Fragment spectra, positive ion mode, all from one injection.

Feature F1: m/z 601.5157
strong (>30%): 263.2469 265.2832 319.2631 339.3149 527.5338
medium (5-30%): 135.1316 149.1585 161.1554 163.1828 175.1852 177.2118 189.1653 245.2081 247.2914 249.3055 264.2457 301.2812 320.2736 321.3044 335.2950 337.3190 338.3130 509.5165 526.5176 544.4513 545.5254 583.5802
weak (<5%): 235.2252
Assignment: Best ion formula, uncertain: C39H69O4+. Retention 27.3 min.

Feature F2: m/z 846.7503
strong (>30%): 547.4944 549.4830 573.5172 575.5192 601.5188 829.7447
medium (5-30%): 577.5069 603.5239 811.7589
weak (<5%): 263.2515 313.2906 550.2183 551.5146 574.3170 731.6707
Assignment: Best ion formula, uncertain: C53H100NO6+. Retention 27.3 min.

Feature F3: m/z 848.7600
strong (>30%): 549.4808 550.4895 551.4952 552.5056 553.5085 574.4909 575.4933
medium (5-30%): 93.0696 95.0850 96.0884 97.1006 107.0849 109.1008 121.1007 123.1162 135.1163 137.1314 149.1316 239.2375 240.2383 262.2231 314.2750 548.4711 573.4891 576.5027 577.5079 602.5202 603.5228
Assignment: Ion formula C53H100NO6+; adduct and structure open. What was isolated is the M+2 isotope of that ion. Retention 27.4 min.

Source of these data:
MS platform: LTQ Velos ETD
Method: LC-MS/MS lipidomics, positive mode
Run type: pooled QC
Data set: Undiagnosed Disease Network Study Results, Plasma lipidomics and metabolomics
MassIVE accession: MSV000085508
